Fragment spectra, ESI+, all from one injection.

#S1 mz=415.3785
57.0723:3 67.0617:4 69.0738:3 71.0902:3 73.0470:4 81.0712:1 83.0859:1 88.1159:3 89.1142:2 95.0855:3 102.1273:4 109.0997:6 119.0831:3 137.1323:3 139.1462:2 244.2392:1 295.1978:7 303.1570:8 323.3400:9 324.9801:2 326.9637:12 327.0168:2 341.0186:4 341.3169:2 341.3493:3 397.3372:3 397.3656:100[C25H49O3+] 415.3741:17
-> A weak lead: MG 22:0, C25H50O4, [M+H]+. tR 5.5 min.

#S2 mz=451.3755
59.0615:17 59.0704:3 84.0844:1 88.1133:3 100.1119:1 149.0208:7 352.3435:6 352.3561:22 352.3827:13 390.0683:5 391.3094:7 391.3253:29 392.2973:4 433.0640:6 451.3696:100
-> Small ions: 88.1133 C5H14N+, 59.0615 C2H7N2+. No formula scored well. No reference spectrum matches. tR 5.3 min.

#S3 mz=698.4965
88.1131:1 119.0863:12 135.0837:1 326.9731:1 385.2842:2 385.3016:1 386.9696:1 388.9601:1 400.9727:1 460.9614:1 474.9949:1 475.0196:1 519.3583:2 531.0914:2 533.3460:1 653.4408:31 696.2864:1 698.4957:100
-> Mass differences fit C2H7N to 653.4408. Small ions: 119.0863 C9H11+. No formula scored well. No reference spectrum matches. tR 5.4 min.

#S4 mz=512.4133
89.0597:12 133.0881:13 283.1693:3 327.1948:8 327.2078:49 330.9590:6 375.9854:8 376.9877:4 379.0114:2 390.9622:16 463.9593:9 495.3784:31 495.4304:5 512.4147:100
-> Ion formula probably C26H58NO8+. tR 5.3 min.

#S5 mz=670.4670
119.0859:24[C9H11+] 385.2944:3 446.9739:1 519.3699:5[C31H51O6+] 533.3453:2 635.4244:1 653.4407:100[C40H61O7+] 670.4667:42[C40H64NO7+ (precursor)]
-> Likely formula C40H60O7 ([M+NH4]+, ion C40H64NO7+). tR 5.3 min.
Chance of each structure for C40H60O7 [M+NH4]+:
CCCCCCCCCCCCCCCCCC(=O)OCC(O)C1OC(c2ccc(C)cc2)OC2COC(c3ccc(C)cc3)OC21 (30%)
CCCCCCCCCCCCCCCCCC(=O)OCC(O)C1OC(c2ccc(C)c(C)c2)OC2COC(c3ccccc3)OC21 (in silico) (3%)
CCCCCCCCCCCCCCCC(=O)OCC(O)C1OC(c2ccc(CC)cc2)OC2COC(c3ccc(CC)cc3)OC21 (in silico) (3%)
something else (64%)

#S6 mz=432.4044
57.0736:2 71.0889:2 81.0706:2 85.1019:2 95.0872:2 97.1008:2 109.1019:2 111.1163:1 123.1165:2 137.1346:1 305.3193:3 323.3319:11[C22H43O+] 341.3432:4[C22H45O2+] 396.1298:1 397.3676:100[C25H49O3+] 414.0625:1 415.2607:1 415.3788:58[C25H51O4+] 432.4012:24[C25H54NO4+ (precursor)]
-> A weak lead: MG 22:0, C25H50O4, [M+NH4]+. tR 5.5 min.

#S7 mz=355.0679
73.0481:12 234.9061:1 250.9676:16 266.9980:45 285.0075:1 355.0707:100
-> Likely siloxane background ion. tR 5.4 min.

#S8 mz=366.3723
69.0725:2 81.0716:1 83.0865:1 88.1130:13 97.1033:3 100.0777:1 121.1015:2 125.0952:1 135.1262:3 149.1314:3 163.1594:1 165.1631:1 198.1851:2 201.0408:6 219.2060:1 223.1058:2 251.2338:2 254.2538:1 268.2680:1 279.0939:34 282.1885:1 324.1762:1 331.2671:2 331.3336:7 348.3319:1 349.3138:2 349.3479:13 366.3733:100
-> Mass differences fit NH3 to 349.3479. Small ions: 121.1015 C9H13+, 88.1130 C5H14N+. No formula scored well. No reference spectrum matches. tR 5.4 min.

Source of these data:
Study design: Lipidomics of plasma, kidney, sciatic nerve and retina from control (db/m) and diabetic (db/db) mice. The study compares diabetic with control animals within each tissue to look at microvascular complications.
Sample metadata: run type: pooled QC
Project: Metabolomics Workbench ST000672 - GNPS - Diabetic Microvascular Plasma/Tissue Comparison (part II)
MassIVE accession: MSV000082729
